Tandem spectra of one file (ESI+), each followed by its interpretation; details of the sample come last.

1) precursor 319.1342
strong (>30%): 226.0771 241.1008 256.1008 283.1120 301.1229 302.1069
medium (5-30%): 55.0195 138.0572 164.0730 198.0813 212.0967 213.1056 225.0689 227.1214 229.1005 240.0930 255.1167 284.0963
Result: Best ion formula, uncertain: C13H23N2O5S+. RT 5.4 min.
Annotated peaks: 213.1056: C10H17N2OS+; 225.0689: C10H13N2O2S+ (loss of C3H10O3); 226.0771: C10H14N2O2S+•; 227.1214: C11H19N2OS+ (loss of C2H4O4); 229.1005: C10H17N2O2S+ (loss of C3H6O3); 240.0930: C11H16N2O2S+•; 241.1008: C11H17N2O2S+ (loss of C2H6O3); 255.1167: C12H19N2O2S+ (loss of CH2O2 + H2O); 256.1008: C12H18NO3S+ (loss of CH5NO2); 283.1120: C13H19N2O3S+ (loss of 2 H2O); 284.0963: C13H18NO4S+ (loss of H2O + NH3); 301.1229: C13H21N2O4S+ (loss of H2O); 302.1069: C13H20NO5S+ (loss of NH3)

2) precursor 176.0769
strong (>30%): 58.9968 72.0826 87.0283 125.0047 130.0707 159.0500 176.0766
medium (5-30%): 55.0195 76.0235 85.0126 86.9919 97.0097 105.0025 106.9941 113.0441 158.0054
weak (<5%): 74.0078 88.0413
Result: Neutral losses: NH3 to 159.0500, CH2O2 to 130.0707. RT 4.8 min.

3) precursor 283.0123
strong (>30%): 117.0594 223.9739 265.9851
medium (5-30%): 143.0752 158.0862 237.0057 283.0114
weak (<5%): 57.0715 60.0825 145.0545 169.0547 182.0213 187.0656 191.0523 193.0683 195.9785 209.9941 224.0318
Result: Reads as metal adduct ion. RT 5.3 min.

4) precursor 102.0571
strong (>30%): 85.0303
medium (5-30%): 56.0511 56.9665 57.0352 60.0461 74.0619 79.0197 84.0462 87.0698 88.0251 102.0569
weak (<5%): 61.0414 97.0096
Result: Neutral losses: NH3 to 85.0303, H2O to 84.0462, C2H2O to 60.0461, CH3NO to 57.0352. RT 5.0 min.

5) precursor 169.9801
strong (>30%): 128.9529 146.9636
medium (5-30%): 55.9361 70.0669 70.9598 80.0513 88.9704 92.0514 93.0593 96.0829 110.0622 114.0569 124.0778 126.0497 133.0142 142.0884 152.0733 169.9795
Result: Reads as inorganic or metal-containing ion. RT 4.8 min.

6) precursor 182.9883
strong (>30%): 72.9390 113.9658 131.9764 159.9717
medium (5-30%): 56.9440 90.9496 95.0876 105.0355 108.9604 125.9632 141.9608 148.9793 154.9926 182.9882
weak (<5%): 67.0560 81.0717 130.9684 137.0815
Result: Reads as inorganic or metal-containing ion. RT 5.4 min.

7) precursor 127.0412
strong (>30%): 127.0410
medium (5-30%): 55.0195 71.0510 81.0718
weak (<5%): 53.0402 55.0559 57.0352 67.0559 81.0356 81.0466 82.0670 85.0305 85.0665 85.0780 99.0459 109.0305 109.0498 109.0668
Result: Neutral losses: H2O to 109.0305, CO to 99.0459, CH2O2 to 81.0356, C2H2O3 to 53.0402. RT 5.2 min.

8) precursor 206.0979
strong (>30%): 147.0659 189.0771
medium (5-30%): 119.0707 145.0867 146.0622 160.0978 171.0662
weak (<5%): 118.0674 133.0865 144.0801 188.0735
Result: Unassigned. RT 4.9 min.

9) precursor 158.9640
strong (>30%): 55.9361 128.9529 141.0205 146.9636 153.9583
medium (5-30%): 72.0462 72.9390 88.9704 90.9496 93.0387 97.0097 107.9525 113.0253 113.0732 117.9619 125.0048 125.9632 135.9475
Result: Reads as inorganic or metal-containing ion. RT 4.8 min.

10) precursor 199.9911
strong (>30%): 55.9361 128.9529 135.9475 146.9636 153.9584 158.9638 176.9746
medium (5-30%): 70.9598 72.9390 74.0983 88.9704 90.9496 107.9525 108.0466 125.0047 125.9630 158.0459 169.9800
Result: Reads as inorganic or metal-containing ion. RT 5.1 min.

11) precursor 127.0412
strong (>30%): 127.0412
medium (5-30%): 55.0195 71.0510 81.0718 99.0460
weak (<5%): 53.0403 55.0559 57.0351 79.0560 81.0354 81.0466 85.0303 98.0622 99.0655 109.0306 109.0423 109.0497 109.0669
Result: Neutral losses: H2O to 109.0306, CO to 99.0460, CH2O2 to 81.0354, C2H2O3 to 53.0403. RT 4.8 min.

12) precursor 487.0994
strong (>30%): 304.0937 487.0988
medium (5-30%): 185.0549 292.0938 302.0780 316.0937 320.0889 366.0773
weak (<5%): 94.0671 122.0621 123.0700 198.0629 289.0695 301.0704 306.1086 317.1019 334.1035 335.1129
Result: Unassigned. RT 5.1 min.

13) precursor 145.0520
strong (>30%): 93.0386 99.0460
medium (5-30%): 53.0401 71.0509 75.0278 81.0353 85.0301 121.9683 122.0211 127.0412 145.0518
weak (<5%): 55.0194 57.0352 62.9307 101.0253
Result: Neutral losses: H2O to 127.0412, CH2O2 to 99.0460, C2H2O3 to 71.0509. RT 5.1 min.

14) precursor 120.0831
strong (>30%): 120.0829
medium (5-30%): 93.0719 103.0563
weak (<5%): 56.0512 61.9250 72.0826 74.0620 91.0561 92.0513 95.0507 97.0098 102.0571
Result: Neutral losses: NH3 to 103.0563, HCN to 93.0719. RT 5.3 min.

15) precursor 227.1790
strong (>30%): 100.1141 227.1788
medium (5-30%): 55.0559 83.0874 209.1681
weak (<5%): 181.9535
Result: Best ion formula, uncertain: C17H23+. Possibly formed in the source. Much of the strong signal is not assigned to this ion. RT 5.0 min.

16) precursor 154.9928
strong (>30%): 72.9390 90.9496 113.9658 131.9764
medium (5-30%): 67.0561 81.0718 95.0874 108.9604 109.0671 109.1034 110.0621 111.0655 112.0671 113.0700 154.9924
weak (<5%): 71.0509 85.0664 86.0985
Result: Reads as inorganic or metal-containing ion. RT 4.8 min.

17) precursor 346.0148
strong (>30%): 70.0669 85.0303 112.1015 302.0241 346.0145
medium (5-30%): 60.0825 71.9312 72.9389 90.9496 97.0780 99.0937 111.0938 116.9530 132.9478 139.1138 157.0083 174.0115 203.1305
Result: Probably not a sample metabolite as such: calcium adduct ion, CaC15H13NO4Cl+. RT 5.3 min.

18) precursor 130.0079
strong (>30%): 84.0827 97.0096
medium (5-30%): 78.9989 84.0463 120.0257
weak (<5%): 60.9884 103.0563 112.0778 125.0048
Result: Probably not a sample metabolite as such: aluminium adduct ion, AlC3H5NO3+. RT 4.7 min.

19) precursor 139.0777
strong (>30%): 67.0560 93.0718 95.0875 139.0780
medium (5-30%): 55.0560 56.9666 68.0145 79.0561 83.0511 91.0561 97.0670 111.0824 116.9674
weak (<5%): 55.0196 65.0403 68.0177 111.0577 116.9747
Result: Neutral losses: CO to 111.0824, CO2 to 95.0875, CH2O2 to 93.0718. RT 5.2 min.

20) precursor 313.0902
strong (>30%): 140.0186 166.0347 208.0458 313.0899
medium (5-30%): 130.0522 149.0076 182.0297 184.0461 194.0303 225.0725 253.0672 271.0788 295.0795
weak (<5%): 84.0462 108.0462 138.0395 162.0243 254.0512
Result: Neutral losses: H2O to 295.0795. Tentative formulas, best first: C13H12F3N4O2+ (64% of fragment height). RT 5.0 min.

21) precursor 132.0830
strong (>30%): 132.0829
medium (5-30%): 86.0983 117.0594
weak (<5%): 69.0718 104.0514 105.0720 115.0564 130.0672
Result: Neutral losses: NH3 to 115.0564, HCN to 105.0720. RT 4.9 min.

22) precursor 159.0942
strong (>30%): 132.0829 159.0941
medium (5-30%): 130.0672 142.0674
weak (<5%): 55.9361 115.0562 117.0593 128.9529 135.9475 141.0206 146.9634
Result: Neutral losses: NH3 to 142.0674, HCN to 132.0829. RT 4.9 min.

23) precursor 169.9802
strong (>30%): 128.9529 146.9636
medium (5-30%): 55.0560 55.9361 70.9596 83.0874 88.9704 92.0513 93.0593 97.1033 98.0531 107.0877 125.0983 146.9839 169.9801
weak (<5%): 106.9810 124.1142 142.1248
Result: Reads as inorganic or metal-containing ion. RT 5.2 min.

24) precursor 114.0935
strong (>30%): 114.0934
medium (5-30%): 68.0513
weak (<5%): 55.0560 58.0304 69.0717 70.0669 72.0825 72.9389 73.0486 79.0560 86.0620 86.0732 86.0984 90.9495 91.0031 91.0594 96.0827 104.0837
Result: Neutral losses: H2O to 96.0827, H2O + NH3 to 79.0560, CH3NO to 69.0717, C2H6O to 68.0513. RT 5.1 min.

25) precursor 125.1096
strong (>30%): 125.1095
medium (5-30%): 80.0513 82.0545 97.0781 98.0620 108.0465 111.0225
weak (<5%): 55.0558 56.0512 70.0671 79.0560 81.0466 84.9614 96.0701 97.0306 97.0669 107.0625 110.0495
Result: Neutral losses: C2H4 to 97.0781, C2H7N to 80.0513. RT 4.8 min.

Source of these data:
Source: Homo sapiens
Study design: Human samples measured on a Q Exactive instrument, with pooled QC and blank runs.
Method: Q Exactive
Dataset: data grenoble-08-06-2020-blabla
